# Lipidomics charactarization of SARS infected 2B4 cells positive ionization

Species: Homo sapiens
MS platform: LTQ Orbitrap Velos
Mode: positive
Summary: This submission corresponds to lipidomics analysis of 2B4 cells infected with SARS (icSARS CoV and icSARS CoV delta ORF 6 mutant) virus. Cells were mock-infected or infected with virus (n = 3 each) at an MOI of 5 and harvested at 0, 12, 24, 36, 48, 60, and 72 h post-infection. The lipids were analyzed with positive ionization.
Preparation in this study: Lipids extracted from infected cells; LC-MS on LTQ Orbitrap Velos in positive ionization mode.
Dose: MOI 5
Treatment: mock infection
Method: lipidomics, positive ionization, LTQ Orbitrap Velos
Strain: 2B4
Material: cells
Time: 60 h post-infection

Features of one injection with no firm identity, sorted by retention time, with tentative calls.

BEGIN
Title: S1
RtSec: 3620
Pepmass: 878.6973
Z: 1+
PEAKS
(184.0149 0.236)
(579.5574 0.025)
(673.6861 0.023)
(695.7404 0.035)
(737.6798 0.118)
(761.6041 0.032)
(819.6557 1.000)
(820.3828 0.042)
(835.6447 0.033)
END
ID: Likely formula C52H96NO7P ([M+H]+, ion C52H97NO7P+). Likely class: Glycerophospholipids. This scan alone may not settle the call.
Fragment ions: 819.6557 C50H92O6P+ | 737.6798 C50H89O3+ | 184.0149 C7H7NO3P+

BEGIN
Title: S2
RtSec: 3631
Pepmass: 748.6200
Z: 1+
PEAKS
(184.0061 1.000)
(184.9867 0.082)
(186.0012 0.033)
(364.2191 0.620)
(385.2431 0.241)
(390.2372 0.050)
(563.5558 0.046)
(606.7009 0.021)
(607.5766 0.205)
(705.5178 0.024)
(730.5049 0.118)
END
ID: Ranked ion formulas (unconfirmed): C42H87NO7P+, score 0.22.

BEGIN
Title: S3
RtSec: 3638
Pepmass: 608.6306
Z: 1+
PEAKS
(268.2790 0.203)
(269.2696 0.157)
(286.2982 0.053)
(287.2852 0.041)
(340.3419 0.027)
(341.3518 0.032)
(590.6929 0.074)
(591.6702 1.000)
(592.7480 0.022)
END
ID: Composition C40H82NO2+; not identified further. This scan alone may not settle the call. Some main peaks are unassigned, so the spectrum may be mixed.

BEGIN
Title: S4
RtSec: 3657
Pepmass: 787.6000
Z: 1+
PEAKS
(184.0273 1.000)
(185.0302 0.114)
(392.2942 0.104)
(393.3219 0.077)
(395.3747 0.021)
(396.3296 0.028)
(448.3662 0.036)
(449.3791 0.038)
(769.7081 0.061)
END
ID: Tentative composition C44H85NO8P+. The selected precursor is its M+1 isotope peak.

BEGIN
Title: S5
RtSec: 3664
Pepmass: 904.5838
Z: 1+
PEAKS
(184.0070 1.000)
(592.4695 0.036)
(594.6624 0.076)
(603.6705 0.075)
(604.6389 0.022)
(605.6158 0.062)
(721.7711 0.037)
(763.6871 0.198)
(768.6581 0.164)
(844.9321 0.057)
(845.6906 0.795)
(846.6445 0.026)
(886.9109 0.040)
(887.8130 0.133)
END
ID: Tentative composition C47H87NO13P+. This scan alone may not settle the call. Some main peaks are unassigned, so the spectrum may be mixed.

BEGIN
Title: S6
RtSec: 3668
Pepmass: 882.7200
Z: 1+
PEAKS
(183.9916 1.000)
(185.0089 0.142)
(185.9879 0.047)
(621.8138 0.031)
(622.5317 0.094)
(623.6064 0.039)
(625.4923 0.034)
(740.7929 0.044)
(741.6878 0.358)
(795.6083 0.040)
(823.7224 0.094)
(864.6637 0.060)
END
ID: Probably PC O-44:4, C52H98NO7P, as [M+H]+. The selected precursor is its M+2 isotope peak.

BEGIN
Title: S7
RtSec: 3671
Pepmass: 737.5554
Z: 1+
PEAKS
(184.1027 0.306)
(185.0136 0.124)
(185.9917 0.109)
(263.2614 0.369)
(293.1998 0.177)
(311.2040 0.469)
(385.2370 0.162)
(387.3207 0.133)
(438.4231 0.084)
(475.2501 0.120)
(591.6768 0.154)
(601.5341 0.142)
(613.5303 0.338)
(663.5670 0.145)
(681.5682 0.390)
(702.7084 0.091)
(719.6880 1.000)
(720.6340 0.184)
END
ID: Tentative composition C42H78N2O6P+. This scan alone may not settle the call.

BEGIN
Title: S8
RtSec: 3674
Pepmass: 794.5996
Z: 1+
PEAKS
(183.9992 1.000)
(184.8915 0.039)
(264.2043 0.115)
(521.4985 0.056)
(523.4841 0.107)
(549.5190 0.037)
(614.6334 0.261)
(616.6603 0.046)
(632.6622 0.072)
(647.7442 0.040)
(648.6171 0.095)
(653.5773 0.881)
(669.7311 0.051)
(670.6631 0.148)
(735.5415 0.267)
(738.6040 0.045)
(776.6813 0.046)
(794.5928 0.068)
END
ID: Tentative composition C46H85NO7P+.
Fragment ions: 523.4841 C37H63O+ | 183.9992 C3H7NO6P+

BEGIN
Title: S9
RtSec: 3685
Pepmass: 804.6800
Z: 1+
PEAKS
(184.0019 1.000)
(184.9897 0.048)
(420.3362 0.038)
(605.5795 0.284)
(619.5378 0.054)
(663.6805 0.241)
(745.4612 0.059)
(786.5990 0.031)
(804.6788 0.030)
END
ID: Tentative composition C46H95NO7P+. This scan alone may not settle the call.

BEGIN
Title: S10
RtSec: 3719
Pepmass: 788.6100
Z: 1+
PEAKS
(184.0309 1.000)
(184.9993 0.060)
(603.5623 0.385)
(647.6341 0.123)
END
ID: Likely formula C44H86NO8P ([M+H]+, ion C44H87NO8P+). This scan alone may not settle the call.
Fragment ions: 647.6341 C43H83O3+ | 184.9993 C7H6O4P+

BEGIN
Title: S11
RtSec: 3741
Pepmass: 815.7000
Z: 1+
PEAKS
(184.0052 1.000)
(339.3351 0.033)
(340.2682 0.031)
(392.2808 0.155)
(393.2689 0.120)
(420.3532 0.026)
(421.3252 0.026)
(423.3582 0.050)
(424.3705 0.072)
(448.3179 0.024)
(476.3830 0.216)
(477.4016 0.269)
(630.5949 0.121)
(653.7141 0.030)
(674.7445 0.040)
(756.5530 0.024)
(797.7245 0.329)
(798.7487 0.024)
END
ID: Tentative composition C47H96N2O6P+. This scan alone may not settle the call. Some main peaks are unassigned, so the spectrum may be mixed.

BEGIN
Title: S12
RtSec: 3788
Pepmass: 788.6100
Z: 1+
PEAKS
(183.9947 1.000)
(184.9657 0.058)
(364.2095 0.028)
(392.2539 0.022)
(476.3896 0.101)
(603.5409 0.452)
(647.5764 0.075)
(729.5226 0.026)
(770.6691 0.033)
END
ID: Tentative composition C44H87NO8P+. This scan alone may not settle the call.

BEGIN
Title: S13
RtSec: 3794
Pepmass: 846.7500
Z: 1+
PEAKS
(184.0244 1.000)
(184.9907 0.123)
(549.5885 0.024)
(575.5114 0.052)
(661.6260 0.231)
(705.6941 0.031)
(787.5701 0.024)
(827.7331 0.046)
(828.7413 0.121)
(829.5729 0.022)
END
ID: Tentative composition C53H100NO6+.

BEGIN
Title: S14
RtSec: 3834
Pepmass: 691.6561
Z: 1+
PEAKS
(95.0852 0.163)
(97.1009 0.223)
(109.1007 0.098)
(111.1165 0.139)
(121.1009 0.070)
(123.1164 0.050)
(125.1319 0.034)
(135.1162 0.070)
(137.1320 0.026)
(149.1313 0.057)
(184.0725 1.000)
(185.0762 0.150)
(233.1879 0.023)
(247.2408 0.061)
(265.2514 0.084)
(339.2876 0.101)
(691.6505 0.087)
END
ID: Fragments with one fitting formula: 149.1313 C11H17+, 135.1162 C10H15+, 123.1164 C9H15+, 121.1009 C9H13+, 111.1165 C8H15+, 109.1007 C8H13+, 97.1009 C7H13+, 95.0852 C7H11+.

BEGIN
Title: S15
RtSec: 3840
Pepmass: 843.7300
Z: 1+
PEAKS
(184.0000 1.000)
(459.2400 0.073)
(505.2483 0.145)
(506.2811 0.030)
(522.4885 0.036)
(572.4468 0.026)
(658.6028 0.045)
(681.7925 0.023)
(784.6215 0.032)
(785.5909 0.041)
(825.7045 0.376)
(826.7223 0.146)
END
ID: A weak lead: SM 44:1;O2, C49H99N2O6P, [M+H]+. This scan alone may not settle the call.
Fragment ions: 184.0000 C3H7NO6P+

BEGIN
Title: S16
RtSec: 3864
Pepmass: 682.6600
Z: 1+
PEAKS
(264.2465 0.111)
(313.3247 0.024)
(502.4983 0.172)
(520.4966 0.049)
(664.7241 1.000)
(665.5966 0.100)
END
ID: Reads as inorganic or metal-containing ion.

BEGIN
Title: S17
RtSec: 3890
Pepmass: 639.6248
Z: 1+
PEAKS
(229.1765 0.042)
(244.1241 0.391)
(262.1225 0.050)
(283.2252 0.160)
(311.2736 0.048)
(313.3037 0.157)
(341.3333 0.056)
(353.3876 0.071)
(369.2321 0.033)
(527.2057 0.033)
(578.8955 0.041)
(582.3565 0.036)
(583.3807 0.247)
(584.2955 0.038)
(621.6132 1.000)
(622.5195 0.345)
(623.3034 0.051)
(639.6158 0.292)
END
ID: Tentative composition C41H83O4+.
Fragment ions: 621.6132 C41H81O3+ | 283.2252 C17H31O3+

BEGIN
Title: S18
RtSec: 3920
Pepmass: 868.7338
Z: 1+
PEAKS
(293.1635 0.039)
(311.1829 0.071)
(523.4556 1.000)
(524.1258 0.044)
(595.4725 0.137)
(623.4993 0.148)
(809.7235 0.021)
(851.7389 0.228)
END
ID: Tentative composition C55H98NO6+. Likely class: Glycerolipids.
Fragment ions: 623.4993 C41H67O4+ | 595.4725 C39H63O4+ | 311.1829 C17H27O5+

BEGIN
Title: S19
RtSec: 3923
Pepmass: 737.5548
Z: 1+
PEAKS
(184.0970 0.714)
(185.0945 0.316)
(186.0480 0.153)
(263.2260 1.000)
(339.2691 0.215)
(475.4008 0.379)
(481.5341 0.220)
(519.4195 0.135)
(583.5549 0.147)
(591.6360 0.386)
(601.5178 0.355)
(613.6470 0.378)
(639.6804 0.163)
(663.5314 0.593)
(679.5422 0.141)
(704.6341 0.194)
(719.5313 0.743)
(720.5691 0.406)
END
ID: Tentative composition C42H78N2O6P+. This scan alone may not settle the call.

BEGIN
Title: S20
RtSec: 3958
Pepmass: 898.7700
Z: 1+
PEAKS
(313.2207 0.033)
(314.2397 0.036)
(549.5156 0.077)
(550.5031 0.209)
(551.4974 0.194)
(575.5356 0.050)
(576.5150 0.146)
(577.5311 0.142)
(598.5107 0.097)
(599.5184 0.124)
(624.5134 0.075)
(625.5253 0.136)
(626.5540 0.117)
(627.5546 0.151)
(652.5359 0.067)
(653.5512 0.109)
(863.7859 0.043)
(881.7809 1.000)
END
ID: Tentative composition C57H102NO6+. The selected precursor is its M+2 isotope peak.

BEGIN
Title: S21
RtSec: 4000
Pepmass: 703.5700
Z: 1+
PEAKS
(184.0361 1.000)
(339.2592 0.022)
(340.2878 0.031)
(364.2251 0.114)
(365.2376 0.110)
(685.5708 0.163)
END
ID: Ranked ion formulas (unconfirmed): C39H80N2O6P+, score 0.29.

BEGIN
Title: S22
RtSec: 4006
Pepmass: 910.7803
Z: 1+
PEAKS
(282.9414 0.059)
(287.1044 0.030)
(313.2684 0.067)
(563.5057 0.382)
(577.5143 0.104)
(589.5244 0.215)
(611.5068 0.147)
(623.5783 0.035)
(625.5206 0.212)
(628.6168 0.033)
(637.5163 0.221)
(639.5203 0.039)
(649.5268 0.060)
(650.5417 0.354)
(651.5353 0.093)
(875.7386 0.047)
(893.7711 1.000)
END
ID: Tentative composition C58H104NO6+.

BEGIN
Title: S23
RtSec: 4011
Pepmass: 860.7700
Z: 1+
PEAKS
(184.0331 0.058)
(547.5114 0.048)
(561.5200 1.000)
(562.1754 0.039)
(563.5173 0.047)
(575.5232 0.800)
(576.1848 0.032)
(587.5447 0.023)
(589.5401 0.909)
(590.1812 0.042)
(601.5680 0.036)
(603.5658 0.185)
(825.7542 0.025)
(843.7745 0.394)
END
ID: Tentative composition C54H102NO6+. Likely class: Glycerolipids. This scan alone may not settle the call.
Fragment ions: 603.5658 C40H75O3+ | 575.5232 C34H71O6+ | 561.5200 C37H69O3+

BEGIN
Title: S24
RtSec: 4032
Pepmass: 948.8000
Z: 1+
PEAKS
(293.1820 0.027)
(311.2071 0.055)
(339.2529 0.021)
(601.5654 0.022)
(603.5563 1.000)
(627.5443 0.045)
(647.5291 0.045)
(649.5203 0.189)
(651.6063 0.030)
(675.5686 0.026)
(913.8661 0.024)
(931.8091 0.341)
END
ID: Tentative composition C61H106NO6+.
Fragment ions: 627.5443 C45H71O+ | 603.5563 C39H73NO3+•

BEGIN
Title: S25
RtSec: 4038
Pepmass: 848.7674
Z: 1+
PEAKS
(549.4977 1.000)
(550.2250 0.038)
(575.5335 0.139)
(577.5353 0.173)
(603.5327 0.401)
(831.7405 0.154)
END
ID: Composition C53H102NO6+; not identified further.
